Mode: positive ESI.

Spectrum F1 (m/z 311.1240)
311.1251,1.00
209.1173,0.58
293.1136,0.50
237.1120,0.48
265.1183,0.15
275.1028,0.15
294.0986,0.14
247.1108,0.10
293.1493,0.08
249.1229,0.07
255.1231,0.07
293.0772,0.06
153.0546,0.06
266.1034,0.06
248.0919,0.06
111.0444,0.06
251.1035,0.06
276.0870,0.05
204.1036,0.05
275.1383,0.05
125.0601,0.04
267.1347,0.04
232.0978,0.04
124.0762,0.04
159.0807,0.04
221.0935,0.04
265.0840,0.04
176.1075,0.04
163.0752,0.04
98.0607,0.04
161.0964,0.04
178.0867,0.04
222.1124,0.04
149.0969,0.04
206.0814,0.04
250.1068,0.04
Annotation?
C14H19N2O6+; most likely C14H18N2O6 as [M+H]+. No structure assigned. It comes off at 65 s.
Peak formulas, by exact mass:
- m/z 98.0607 C5H8NO+
- m/z 111.0444 C6H7O2+
- m/z 124.0762 C7H10NO+
- m/z 125.0601 C7H9O2+
- m/z 149.0969 C10H13O+
- m/z 153.0546 C8H9O3+
- m/z 159.0807 C11H11O+
- m/z 161.0964 C11H13O+
- m/z 163.0752 C10H11O2+
- m/z 176.1075 C11H14NO+
- m/z 178.0867 C10H12NO2+
- m/z 206.0814 C11H12NO3+
- m/z 209.1173 C12H17O3+
- m/z 221.0935 C11H13N2O3+
- m/z 222.1124 C12H16NO3+
- m/z 232.0978 C13H14NO3+
- m/z 237.1120 C13H17O4+
- m/z 248.0919 C13H14NO4+
- m/z 251.1035 C12H15N2O4+
- m/z 255.1231 C13H19O5+
- m/z 265.1183 C13H17N2O4+
- m/z 266.1034 C13H16NO5+
- m/z 267.1347 C13H19N2O4+
- m/z 275.1028 C14H15N2O4+
- m/z 276.0870 C14H14NO5+
- m/z 293.1136 C14H17N2O5+
- m/z 294.0986 C14H16NO6+
- m/z 311.1251 C14H19N2O6+ (precursor)

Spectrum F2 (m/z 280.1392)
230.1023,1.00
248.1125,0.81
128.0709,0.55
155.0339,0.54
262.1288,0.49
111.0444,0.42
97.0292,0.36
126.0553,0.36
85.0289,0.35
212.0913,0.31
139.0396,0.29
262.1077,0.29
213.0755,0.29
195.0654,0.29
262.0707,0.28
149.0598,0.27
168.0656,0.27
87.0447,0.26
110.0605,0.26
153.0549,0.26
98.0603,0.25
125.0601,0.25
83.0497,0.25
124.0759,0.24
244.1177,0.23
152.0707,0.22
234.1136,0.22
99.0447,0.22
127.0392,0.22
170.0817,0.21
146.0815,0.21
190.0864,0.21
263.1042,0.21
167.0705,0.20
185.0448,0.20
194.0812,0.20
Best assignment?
Tentative composition C11H22NO7+. It comes off at 56 s.
Structure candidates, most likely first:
- 0.38 COC1OC(C)C(NC(=O)C(O)CCO)C(O)C1O as [M+H]+
- 0.06 COC(=O)C=CCC1OC(CO)C(O)C(O)C1O as [M+NH4]+
- 0.03 COC1C(O)OC(C)C(NC(=O)C(O)CCO)C1O as [M+H]+
- 0.53 something else
Peak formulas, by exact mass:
- m/z 83.0497 C5H7O+
- m/z 85.0289 C4H5O2+
- m/z 87.0447 C4H7O2+
- m/z 97.0292 C5H5O2+
- m/z 98.0603 C5H8NO+
- m/z 99.0447 C5H7O2+
- m/z 110.0605 C6H8NO+
- m/z 111.0444 C6H7O2+
- m/z 124.0759 C7H10NO+
- m/z 125.0601 C7H9O2+
- m/z 126.0553 C6H8NO2+
- m/z 127.0392 C6H7O3+
- m/z 128.0709 C6H10NO2+
- m/z 139.0396 C7H7O3+
- m/z 146.0815 C6H12NO3+
- m/z 149.0598 C9H9O2+
- m/z 152.0707 C8H10NO2+
- m/z 153.0549 C8H9O3+
- m/z 167.0705 C9H11O3+
- m/z 168.0656 C8H10NO3+
- m/z 170.0817 C8H12NO3+
- m/z 185.0448 C8H9O5+
- m/z 190.0864 C11H12NO2+
- m/z 194.0812 C10H12NO3+
- m/z 195.0654 C10H11O4+
- m/z 213.0755 C10H13O5+
- m/z 230.1023 C10H16NO5+
- m/z 262.1288 C11H20NO6+

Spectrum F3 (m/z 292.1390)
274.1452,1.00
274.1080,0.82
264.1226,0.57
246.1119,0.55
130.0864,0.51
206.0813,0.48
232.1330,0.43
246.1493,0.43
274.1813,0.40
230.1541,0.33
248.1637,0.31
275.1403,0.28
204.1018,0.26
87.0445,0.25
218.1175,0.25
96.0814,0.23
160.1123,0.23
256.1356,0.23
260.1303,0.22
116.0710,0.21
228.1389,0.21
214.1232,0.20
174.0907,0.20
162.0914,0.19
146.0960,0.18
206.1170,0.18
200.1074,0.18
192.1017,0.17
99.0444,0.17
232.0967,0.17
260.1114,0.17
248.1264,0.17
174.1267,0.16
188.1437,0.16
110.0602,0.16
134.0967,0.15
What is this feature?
Composition C12H22NO7+; not identified further. A better scan would help confirm this. It comes off at 38 s.

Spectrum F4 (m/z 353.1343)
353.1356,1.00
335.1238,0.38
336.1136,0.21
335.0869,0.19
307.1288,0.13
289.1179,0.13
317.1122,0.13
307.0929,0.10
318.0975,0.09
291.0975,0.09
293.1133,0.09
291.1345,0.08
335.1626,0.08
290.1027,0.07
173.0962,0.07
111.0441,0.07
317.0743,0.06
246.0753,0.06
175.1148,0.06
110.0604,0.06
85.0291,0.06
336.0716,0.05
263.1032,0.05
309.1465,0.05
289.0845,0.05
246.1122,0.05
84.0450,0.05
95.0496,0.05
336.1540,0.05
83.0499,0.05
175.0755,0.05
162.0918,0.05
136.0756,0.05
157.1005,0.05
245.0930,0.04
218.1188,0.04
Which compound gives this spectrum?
Tentative composition C16H21N2O7+. It comes off at 62 s.
Peak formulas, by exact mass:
- m/z 83.0499 C5H7O+
- m/z 84.0450 C4H6NO+
- m/z 85.0291 C4H5O2+
- m/z 95.0496 C6H7O+
- m/z 110.0604 C6H8NO+
- m/z 111.0441 C6H7O2+
- m/z 136.0756 C8H10NO+
- m/z 162.0918 C10H12NO+
- m/z 173.0962 C12H13O+
- m/z 175.0755 C11H11O2+
- m/z 218.1188 C13H16NO2+
- m/z 245.0930 C13H13N2O3+
- m/z 263.1032 C13H15N2O4+
- m/z 290.1027 C15H16NO5+
- m/z 291.0975 C14H15N2O5+
- m/z 291.1345 C15H19N2O4+
- m/z 293.1133 C14H17N2O5+
- m/z 307.0929 C14H15N2O6+
- m/z 307.1288 C15H19N2O5+
- m/z 309.1465 C15H21N2O5+
- m/z 318.0975 C16H16NO6+
- m/z 335.1238 C16H19N2O6+
- m/z 353.1356 C16H21N2O7+ (precursor)

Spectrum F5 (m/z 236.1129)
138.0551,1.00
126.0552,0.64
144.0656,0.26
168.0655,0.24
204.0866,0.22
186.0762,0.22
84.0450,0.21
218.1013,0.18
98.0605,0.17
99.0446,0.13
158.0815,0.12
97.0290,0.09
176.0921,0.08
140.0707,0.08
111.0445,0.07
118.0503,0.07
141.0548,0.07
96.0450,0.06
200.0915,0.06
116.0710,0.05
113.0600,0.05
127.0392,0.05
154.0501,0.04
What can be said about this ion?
Likely Methyl 2-acetamido-2-deoxy-glucopyranoside, COC1OC(CO)C(O)C(O)C1NC(C)=O or a close isomer (C9H17NO6, [M+H]+). It comes off at 52 s.
Peak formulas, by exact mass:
- m/z 84.0450 C4H6NO+
- m/z 96.0450 C5H6NO+
- m/z 97.0290 C5H5O2+
- m/z 98.0605 C5H8NO+
- m/z 99.0446 C5H7O2+
- m/z 111.0445 C6H7O2+
- m/z 113.0600 C6H9O2+
- m/z 116.0710 C5H10NO2+
- m/z 118.0503 C4H8NO3+
- m/z 126.0552 C6H8NO2+
- m/z 127.0392 C6H7O3+
- m/z 138.0551 C7H8NO2+
- m/z 140.0707 C7H10NO2+
- m/z 141.0548 C7H9O3+
- m/z 144.0656 C6H10NO3+
- m/z 154.0501 C7H8NO3+
- m/z 158.0815 C7H12NO3+
- m/z 168.0655 C8H10NO3+
- m/z 176.0921 C7H14NO4+
- m/z 186.0762 C8H12NO4+
- m/z 200.0915 C9H14NO4+
- m/z 204.0866 C8H14NO5+

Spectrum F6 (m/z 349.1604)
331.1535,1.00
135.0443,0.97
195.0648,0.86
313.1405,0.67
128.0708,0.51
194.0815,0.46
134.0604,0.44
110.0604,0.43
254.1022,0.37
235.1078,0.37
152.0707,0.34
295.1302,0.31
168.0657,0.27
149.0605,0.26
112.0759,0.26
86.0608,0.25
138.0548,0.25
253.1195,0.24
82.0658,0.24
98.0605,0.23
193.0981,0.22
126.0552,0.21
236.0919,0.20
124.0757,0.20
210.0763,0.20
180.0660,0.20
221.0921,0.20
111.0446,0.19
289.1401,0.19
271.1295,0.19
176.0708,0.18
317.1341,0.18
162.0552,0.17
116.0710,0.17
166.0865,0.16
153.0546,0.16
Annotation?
C14H25N2O8+; most likely C14H24N2O8 as [M+H]+. No structure assigned. It comes off at 57 s.
Peak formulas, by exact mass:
- m/z 82.0658 C5H8N+
- m/z 86.0608 C4H8NO+
- m/z 98.0605 C5H8NO+
- m/z 110.0604 C6H8NO+
- m/z 111.0446 C6H7O2+
- m/z 112.0759 C6H10NO+
- m/z 116.0710 C5H10NO2+
- m/z 124.0757 C7H10NO+
- m/z 126.0552 C6H8NO2+
- m/z 128.0708 C6H10NO2+
- m/z 134.0604 C8H8NO+
- m/z 135.0443 C8H7O2+
- m/z 138.0548 C7H8NO2+
- m/z 149.0605 C9H9O2+
- m/z 152.0707 C8H10NO2+
- m/z 153.0546 C8H9O3+
- m/z 162.0552 C9H8NO2+
- m/z 166.0865 C9H12NO2+
- m/z 168.0657 C8H10NO3+
- m/z 176.0708 C10H10NO2+
- m/z 180.0660 C9H10NO3+
- m/z 221.0921 C11H13N2O3+
- m/z 235.1078 C12H15N2O3+
- m/z 236.0919 C12H14NO4+
- m/z 253.1195 C12H17N2O4+
- m/z 254.1022 C12H16NO5+
- m/z 271.1295 C12H19N2O5+
- m/z 289.1401 C12H21N2O6+
- m/z 295.1302 C14H19N2O5+
- m/z 313.1405 C14H21N2O6+

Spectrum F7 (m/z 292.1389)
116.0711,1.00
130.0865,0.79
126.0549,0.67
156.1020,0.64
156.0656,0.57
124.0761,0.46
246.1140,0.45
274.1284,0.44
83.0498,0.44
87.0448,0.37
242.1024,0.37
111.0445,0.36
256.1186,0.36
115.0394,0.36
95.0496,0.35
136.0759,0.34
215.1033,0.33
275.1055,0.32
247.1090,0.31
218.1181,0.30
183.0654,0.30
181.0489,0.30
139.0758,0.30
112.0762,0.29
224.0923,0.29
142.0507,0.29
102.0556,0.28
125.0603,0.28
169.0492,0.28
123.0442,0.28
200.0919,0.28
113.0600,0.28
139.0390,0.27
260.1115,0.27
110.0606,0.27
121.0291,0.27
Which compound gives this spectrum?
C12H22NO7+; most likely C12H21NO7 as [M+H]+. No structure assigned. It comes off at 64 s.
Peak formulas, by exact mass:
- m/z 83.0498 C5H7O+
- m/z 87.0448 C4H7O2+
- m/z 95.0496 C6H7O+
- m/z 102.0556 C4H8NO2+
- m/z 110.0606 C6H8NO+
- m/z 111.0445 C6H7O2+
- m/z 112.0762 C6H10NO+
- m/z 113.0600 C6H9O2+
- m/z 115.0394 C5H7O3+
- m/z 116.0711 C5H10NO2+
- m/z 121.0291 C7H5O2+
- m/z 123.0442 C7H7O2+
- m/z 124.0761 C7H10NO+
- m/z 125.0603 C7H9O2+
- m/z 126.0549 C6H8NO2+
- m/z 130.0865 C6H12NO2+
- m/z 136.0759 C8H10NO+
- m/z 139.0390 C7H7O3+
- m/z 139.0758 C8H11O2+
- m/z 142.0507 C6H8NO3+
- m/z 156.0656 C7H10NO3+
- m/z 156.1020 C8H14NO2+
- m/z 183.0654 C9H11O4+
- m/z 200.0919 C9H14NO4+
- m/z 224.0923 C11H14NO4+
- m/z 242.1024 C11H16NO5+
- m/z 256.1186 C12H18NO5+
- m/z 274.1284 C12H20NO6+

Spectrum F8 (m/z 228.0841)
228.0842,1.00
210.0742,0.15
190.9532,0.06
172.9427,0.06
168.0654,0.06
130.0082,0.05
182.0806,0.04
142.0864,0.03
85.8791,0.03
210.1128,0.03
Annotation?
Tentative composition C8H15NNaO5+. It comes off at 48 s.

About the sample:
Source given for the study: environmental samples
Acquired on: Q Exactive
Preparation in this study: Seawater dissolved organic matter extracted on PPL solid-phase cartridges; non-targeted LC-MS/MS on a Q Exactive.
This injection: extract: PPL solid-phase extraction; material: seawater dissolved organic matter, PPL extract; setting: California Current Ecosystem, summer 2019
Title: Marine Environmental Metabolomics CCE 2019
